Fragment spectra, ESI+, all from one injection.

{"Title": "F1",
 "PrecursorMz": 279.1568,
 "peaks": [[198.8922, 33], [194.9067, 33], [151.0184, 35], [150.0235, 173], [149.0223, 999, "C8H5O3+ (loss of C8H18O)"], [148.8372, 49], [137.0086, 33], [128.0077, 32], [124.0727, 32], [121.0283, 235, "C7H5O2+ (loss of C9H18O2)"], [117.0838, 41], [117.0687, 40], [109.0280, 38], [86.0175, 43]]}
Interpretation: Ion C16H23O4+, likely [M+H]+ of C16H22O4; structure open. Likely class: Benzene and substituted derivatives. Confidence 0.87. RT = 6.2 min.
Chance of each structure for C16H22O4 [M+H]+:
  Dibutyl phthalate, CCCCOC(=O)c1ccccc1C(=O)OCCCC (43%)
  Diisobutyl phthalate, CC(C)COC(=O)c1ccccc1C(=O)OCC(C)C (5%)
  other (52%)

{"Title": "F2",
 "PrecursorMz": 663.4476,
 "peaks": [[661.4880, 155], [661.3691, 178], [623.4145, 155, "C39H60O4P+ (loss of C3H4)"], [608.3875, 508], [607.3905, 663, "C38H56O4P+ (loss of C4H8)"], [553.3358, 330], [552.3316, 333], [551.3231, 835, "C34H48O4P+ (loss of C8H16)"], [496.2650, 426], [495.2639, 999, "C30H40O4P+ (loss of C12H24)"], [439.2004, 672, "C26H32O4P+"], [346.1645, 254], [345.1574, 181, "C20H26O3P+"], [233.0234, 152]]}
Interpretation: Tentatively Tris(2,4-di-tert-butylphenyl)phosphate, CC(C)(C)c1ccc(OP(=O)(Oc2ccc(C(C)(C)C)cc2C(C)(C)C)Oc2ccc(C(C)(C)C)cc2C(C)(C)C)c(C(C)(C)C)c1 or a related isomer (C42H63O4P, [M+H]+). Likely class: Organic phosphoric acids and derivatives. Confidence 0.58. RT = 7.9 min.
Chance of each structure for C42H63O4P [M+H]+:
  Tris(2,4-di-tert-butylphenyl)phosphate, CC(C)(C)c1ccc(OP(=O)(Oc2ccc(C(C)(C)C)cc2C(C)(C)C)Oc2ccc(C(C)(C)C)cc2C(C)(C)C)c(C(C)(C)C)c1 (43%)
  tris(2,6-ditert-butylphenyl) phosphate, CC(C)(C)c1cccc(C(C)(C)C)c1OP(=O)(Oc1c(C(C)(C)C)cccc1C(C)(C)C)Oc1c(C(C)(C)C)cccc1C(C)(C)C (4%)
  other (53%)

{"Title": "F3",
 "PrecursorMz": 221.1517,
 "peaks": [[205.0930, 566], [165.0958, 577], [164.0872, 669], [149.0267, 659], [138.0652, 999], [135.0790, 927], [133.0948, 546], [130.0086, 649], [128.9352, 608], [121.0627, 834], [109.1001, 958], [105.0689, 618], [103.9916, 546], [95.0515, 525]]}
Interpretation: Ion formula probably C14H21O2+. This scan alone may not settle the call. Much of the strong signal is not assigned to this ion. RT = 6.4 min

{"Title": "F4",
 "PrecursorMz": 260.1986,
 "peaks": [[260.1992, 582, "C17H26NO+ (precursor)"], [246.1793, 113], [245.1749, 542], [244.1675, 999, "C16H22NO+ (loss of CH4)"], [236.1216, 46], [235.1207, 43], [230.1509, 264, "C15H20NO+ (loss of C2H6)"], [229.1454, 145], [228.1331, 57], [215.1270, 32], [214.1201, 39], [188.1046, 36], [180.9521, 31], [158.0959, 45, "C11H12N+ (loss of C6H14O)"]]}
Interpretation: Ion C17H26NO+, likely [M+H]+ of C17H25NO; structure open. Confidence 0.82. RT = 6.8 min

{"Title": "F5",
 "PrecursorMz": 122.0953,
 "peaks": [[120.0805, 189], [107.0738, 571], [106.0637, 999, "C7H8N+ (loss of CH4)"], [105.9535, 127], [96.9187, 107], [55.9085, 230], [46.9102, 177]]}
Interpretation: Tentatively N,N-Dimethylaniline, CN(C)c1ccccc1 (C8H11N, [M+H]+). Likely class: Pyridines and derivatives. Confidence 0.57. RT = 8.1 min.
Chance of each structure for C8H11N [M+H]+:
  N,N-Dimethylaniline, CN(C)c1ccccc1 (57%)
  2,4,6-Trimethylpyridine, Cc1cc(C)nc(C)c1 (5%)
  other (38%)

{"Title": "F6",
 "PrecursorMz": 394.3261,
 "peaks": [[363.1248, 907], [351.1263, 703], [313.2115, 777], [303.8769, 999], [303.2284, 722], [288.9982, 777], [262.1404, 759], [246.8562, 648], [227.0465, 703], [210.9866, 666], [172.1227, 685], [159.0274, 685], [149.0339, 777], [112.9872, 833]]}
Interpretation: Ion formula probably C22H45NNaO3+. This ion alone may not settle the call. Much of the strong signal is not assigned to this ion. RT = 6.0 min

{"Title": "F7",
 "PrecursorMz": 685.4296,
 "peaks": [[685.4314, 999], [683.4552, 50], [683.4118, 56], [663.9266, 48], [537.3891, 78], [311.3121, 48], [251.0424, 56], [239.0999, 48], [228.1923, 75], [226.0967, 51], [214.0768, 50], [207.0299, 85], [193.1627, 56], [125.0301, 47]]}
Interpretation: Ion formula probably C42H63NaO4P+. This ion alone may not settle the call. RT = 8.2 min

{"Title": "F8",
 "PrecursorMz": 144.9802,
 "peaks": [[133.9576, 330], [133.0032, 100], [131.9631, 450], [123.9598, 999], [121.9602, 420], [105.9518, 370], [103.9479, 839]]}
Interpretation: Reads as inorganic or metal-containing ion. Confidence 0.80. RT = 7.1 min

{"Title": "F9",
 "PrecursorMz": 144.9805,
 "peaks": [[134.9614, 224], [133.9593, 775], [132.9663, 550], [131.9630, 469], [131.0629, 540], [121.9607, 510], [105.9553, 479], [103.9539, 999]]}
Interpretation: Reads as inorganic or metal-containing ion. Confidence 0.80. RT = 7.7 min

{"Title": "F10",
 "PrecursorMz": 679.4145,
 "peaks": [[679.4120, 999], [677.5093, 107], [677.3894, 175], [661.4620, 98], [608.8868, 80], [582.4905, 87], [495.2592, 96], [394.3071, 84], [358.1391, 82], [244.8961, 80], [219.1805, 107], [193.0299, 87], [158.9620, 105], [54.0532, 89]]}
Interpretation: Ion formula probably C39H60NaO8+. This ion alone may not settle the call. RT = 7.0 min

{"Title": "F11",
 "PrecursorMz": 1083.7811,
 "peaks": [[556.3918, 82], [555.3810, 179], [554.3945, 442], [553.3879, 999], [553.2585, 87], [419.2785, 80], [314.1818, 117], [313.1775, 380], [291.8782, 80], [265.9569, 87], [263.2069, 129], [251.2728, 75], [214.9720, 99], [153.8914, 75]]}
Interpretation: Ion formula probably C66H108NaO10+. This ion alone may not settle the call. Much of the strong signal is not assigned to this ion. RT = 7.1 min

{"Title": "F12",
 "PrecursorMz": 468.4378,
 "peaks": [[468.4383, 149, "C29H58NO3+ (precursor)"], [370.3531, 61], [369.3521, 174], [368.3489, 733, "C23H46NO2+ (loss of C6H12O)"], [329.3190, 30], [328.3171, 113, "C20H42NO2+ (loss of C9H16O)"], [312.2947, 200], [311.2923, 999, "C20H39O2+ (loss of C9H19NO)"], [123.1150, 83, "C9H15+"], [102.0909, 279, "C5H12NO+"], [95.0870, 39]]}
Interpretation: Tentatively CCCCCCCCCCCCCCCCCC(=O)OCCN1C(C)(C)CC(O)CC1(C)C or a related isomer (C29H57NO3, [M+H]+). This scan alone may not settle the call. Confidence 0.64. RT = 6.4 min.
Chance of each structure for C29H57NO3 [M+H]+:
  CCCCCCCCCCCCCCCCCC(=O)OCCN1C(C)(C)CC(O)CC1(C)C (64%)
  other (36%)

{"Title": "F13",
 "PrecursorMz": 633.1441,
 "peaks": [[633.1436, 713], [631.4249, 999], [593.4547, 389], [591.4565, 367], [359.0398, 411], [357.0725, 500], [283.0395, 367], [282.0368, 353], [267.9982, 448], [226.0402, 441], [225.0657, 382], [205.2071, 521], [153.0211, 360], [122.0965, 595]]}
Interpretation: Ion formula probably C27H30NaO16+. This ion alone may not settle the call. RT = 7.7 min

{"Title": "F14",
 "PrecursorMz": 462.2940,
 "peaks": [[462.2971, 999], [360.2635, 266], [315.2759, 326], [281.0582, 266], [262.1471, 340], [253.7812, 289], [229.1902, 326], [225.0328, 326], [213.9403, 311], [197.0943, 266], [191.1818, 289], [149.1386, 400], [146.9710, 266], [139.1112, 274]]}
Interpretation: Ion formula probably C28H41NNaO3+. This ion alone may not settle the call. Much of the strong signal is not assigned to this ion. RT = 7.4 min

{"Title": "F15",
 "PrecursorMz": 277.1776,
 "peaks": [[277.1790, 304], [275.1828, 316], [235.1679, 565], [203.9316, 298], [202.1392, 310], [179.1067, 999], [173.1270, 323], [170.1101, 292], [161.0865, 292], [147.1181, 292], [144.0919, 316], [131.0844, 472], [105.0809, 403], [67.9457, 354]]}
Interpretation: Ion formula probably C17H25O3+. This scan alone may not settle the call. Much of the strong signal is not assigned to this ion. RT = 6.0 min

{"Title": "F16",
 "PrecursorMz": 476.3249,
 "peaks": [[474.3834, 45], [474.3539, 46], [437.2810, 47], [403.2348, 151, "C24H36O3P+ (loss of C4H11N)"], [349.1786, 82], [348.1768, 197], [347.1766, 999, "C20H28O3P+ (loss of C8H19N)"], [292.1162, 83], [291.1135, 917, "C16H20O3P+ (loss of C12H27N)"], [236.0550, 143], [235.0501, 815, "C12H12O3P+"], [161.1304, 48, "C12H17+"], [159.0131, 49], [153.0138, 43]]}
Interpretation: Tentatively bis(2,4-ditert-butylphenyl) hydrogen phosphite, CC(C)(C)c1ccc(OP(O)Oc2ccc(C(C)(C)C)cc2C(C)(C)C)c(C(C)(C)C)c1 (C28H43O3P, [M+NH4]+). Likely class: Benzene and substituted derivatives. Confidence 0.55. RT = 8.1 min.
Chance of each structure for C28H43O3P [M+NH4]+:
  bis(2,4-ditert-butylphenyl) hydrogen phosphite, CC(C)(C)c1ccc(OP(O)Oc2ccc(C(C)(C)C)cc2C(C)(C)C)c(C(C)(C)C)c1 (55%)
  other (45%)

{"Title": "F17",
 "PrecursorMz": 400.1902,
 "peaks": [[358.1401, 364], [338.1770, 278], [330.1158, 246, "C18H20NO3S+ (loss of C5H10)"], [297.1312, 350], [296.1273, 999], [281.1013, 268, "C18H17OS+ (loss of C5H13NO2)"], [278.1157, 332, "C18H16NO2+ (loss of C5H14OS)"], [261.1069, 239], [251.1307, 250], [250.1250, 428, "C14H20NOS+ (loss of C9H10O2)"], [234.7861, 225], [232.1091, 285], [223.0959, 318], [194.0952, 350, "C14H12N+"]]}
Interpretation: [M+H]+ of C23H29NO3S, probably CCCOC(=O)c1c(-c2ccccc2)nc(CC)c(C(=O)SCC)c1CCC. Confidence 0.83. RT = 7.2 min.
Chance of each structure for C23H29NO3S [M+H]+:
  CCCOC(=O)c1c(-c2ccccc2)nc(CC)c(C(=O)SCC)c1CCC (83%)
  other (17%)

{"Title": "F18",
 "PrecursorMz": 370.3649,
 "peaks": [[370.3653, 269, "C23H48NO2+ (precursor)"], [327.1974, 49], [311.0840, 54], [279.9845, 52], [202.1792, 216, "C11H24NO2+ (loss of C12H24)"], [198.0202, 48], [143.1607, 95], [142.1581, 999, "C9H20N+"], [132.8884, 49], [100.1108, 294, "C6H14N+"], [97.1028, 55], [81.0839, 48], [75.0493, 49], [70.9763, 48]]}
Interpretation: Ion formula probably C23H48NO2+. This scan alone may not settle the call. Confidence 0.78. RT = 6.0 min

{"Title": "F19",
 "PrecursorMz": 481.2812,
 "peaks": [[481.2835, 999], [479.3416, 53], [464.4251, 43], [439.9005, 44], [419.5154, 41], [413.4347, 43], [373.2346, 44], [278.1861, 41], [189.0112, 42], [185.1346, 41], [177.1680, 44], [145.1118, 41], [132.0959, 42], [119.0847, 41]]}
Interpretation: Composition C28H43NaO3P+; not identified further. This ion alone may not settle the call. RT = 8.1 min

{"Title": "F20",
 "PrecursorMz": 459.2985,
 "peaks": [[348.1808, 126], [347.1758, 595, "C20H28O3P+ (loss of C8H16)"], [292.1166, 134], [291.1142, 679, "C16H20O3P+ (loss of C12H24)"], [237.0574, 43], [236.0574, 178], [235.0511, 999], [217.0437, 31], [159.0198, 54, "C6H8O3P+"], [147.1168, 60, "C11H15+"], [141.0074, 68], [95.0478, 53]]}
Interpretation: Ion C28H44O3P+, likely [M+H]+ of C28H43O3P; structure open. Likely class: Benzene and substituted derivatives. This scan alone may not settle the call. Confidence 0.85. RT = 8.1 min.
Chance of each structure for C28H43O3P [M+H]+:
  bis(2,4-ditert-butylphenyl) hydrogen phosphite, CC(C)(C)c1ccc(OP(O)Oc2ccc(C(C)(C)C)cc2C(C)(C)C)c(C(C)(C)C)c1 (44%)
  bis(3,5-ditert-butylphenyl) hydrogen phosphite, CC(C)(C)c1cc(OP(O)Oc2cc(C(C)(C)C)cc(C(C)(C)C)c2)cc(C(C)(C)C)c1 (3%)
  bis(3,4-ditert-butylphenyl) hydrogen phosphite, CC(C)(C)c1ccc(OP(O)Oc2ccc(C(C)(C)C)c(C(C)(C)C)c2)cc1C(C)(C)C (3%)
  other (50%)

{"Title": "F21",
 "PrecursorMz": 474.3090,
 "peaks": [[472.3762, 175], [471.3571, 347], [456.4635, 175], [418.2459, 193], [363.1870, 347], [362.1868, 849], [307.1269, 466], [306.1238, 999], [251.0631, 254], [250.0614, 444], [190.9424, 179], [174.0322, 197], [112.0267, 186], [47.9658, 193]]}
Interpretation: Ion formula probably C28H45NO3P+. This scan alone may not settle the call. RT = 7.4 min

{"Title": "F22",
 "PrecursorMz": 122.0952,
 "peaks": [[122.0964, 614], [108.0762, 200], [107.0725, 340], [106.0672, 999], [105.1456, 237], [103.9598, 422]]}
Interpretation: Ion C8H12N+, likely [M+H]+ of C8H11N; structure open. Much of the strong signal is not assigned to this ion. RT = 7.5 min

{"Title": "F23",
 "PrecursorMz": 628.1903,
 "peaks": [[626.3945, 279], [359.0312, 370], [356.0681, 663, "C7H18NO15+"], [355.0668, 814], [299.0602, 999, "C9H15O11+"], [285.0081, 863, "C7H9O12+"], [281.0466, 385], [266.9994, 992, "C7H7O11+"], [226.0398, 305], [225.0387, 618, "C10H9O6+"], [224.0563, 298, "C10H10NO5+"], [223.0588, 482, "C11H11O5+"], [209.0108, 271], [207.0318, 328]]}
Interpretation: Ion formula probably C27H34NO16+. Confidence 0.83. RT = 7.8 min

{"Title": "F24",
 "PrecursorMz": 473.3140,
 "peaks": [[417.2489, 127], [362.1953, 145], [361.1909, 999, "C21H30O3P+ (loss of C8H16)"], [306.1320, 118], [305.1295, 456, "C17H22O3P+ (loss of C12H24)"], [251.0460, 87], [250.0706, 187], [249.0668, 738], [246.7189, 63], [173.0362, 90], [170.9446, 58], [155.0170, 55], [147.1158, 63, "C11H15+"], [119.0824, 53]]}
Interpretation: Ion C29H46O3P+, likely [M+H]+ of C29H45O3P; structure open. Likely class: Benzene and substituted derivatives. Confidence 0.87. RT = 8.0 min.
Chance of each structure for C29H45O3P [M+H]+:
  CC(C)(C)c1ccc(OP(C)(=O)Oc2ccc(C(C)(C)C)cc2C(C)(C)C)c(C(C)(C)C)c1 (25%)
  bis(2,4-ditert-butylphenyl) methyl phosphite, COP(Oc1ccc(C(C)(C)C)cc1C(C)(C)C)Oc1ccc(C(C)(C)C)cc1C(C)(C)C (14%)
  Cc1cc(C(C)(C)C)c(OP(O)Oc2ccc(C(C)(C)C)cc2C(C)(C)C)c(C(C)(C)C)c1 (11%)
  other (50%)

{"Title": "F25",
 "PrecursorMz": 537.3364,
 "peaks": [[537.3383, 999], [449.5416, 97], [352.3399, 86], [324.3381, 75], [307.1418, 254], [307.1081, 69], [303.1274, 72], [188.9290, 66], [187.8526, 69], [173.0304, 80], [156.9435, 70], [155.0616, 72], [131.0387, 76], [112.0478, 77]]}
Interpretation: Ion formula probably C28H50NaO8+. This scan alone may not settle the call. RT = 5.9 min

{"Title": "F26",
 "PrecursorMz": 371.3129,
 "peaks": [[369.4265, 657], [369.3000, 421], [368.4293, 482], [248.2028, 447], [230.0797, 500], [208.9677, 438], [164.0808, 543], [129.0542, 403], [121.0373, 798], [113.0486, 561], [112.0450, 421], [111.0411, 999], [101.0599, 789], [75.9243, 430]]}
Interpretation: Ion formula probably C22H43O4+. This scan alone may not settle the call. Much of the strong signal is not assigned to this ion. RT = 8.1 min

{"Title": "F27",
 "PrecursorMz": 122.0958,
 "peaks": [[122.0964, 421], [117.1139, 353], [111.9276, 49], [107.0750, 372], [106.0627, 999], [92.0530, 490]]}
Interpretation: Composition C8H12N+; not identified further. Much of the strong signal is not assigned to this ion. RT = 6.8 min

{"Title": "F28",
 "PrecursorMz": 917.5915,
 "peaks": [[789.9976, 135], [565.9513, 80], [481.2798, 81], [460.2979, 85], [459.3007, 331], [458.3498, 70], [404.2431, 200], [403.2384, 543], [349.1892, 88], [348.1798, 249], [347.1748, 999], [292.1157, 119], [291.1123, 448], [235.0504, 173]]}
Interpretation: Ion formula probably C56H87O6P2+. Confidence 0.60. RT = 8.1 min.
Chance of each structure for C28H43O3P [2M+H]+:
  bis(2,4-ditert-butylphenyl) hydrogen phosphite, CC(C)(C)c1ccc(OP(O)Oc2ccc(C(C)(C)C)cc2C(C)(C)C)c(C(C)(C)C)c1 (30%)
  other (70%)

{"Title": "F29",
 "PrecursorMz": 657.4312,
 "peaks": [[654.4207, 165], [527.3011, 162, "C31H43O7+ (loss of C8H18O)"], [415.1743, 337, "C23H27O7+"], [379.2450, 205, "C22H35O5+"], [324.1929, 271], [323.1881, 999, "C18H27O5+"], [267.1200, 918, "C14H19O5+"], [259.1686, 457, "C17H23O2+"], [204.8163, 178], [203.1064, 165, "C13H15O2+"], [164.1146, 557], [163.1108, 605, "C11H15O+"], [149.0561, 256], [69.0378, 169]]}
Interpretation: Ion formula probably C39H61O8+. This scan alone may not settle the call. Confidence 0.73. RT = 7.0 min.
Chance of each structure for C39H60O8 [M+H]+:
  CC(C)(C)c1cc(CCC(=O)OCC(CO)(CO)COC(=O)CCc2cc(C(C)(C)C)c(O)c(C(C)(C)C)c2)cc(C(C)(C)C)c1O (24%)
  CC(C)(C)c1cc(CCC(=O)OCC(C)(COC(=O)CCc2cc(C(C)(C)C)c(O)c(C(C)(C)C)c2)C(O)O)cc(C(C)(C)C)c1O (11%)
  CC(C)(C)c1cc(CCC(=O)OCOCCCOCOC(=O)CCc2cc(C(C)(C)C)c(O)c(C(C)(C)C)c2)cc(C(C)(C)C)c1O (3%)
  other (62%)

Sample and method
Mass spectrometer: maXis
Sample metadata: extract: methanol; dose: 10 µM; run type: standard
Project: NIH Pharmacologically Active Library
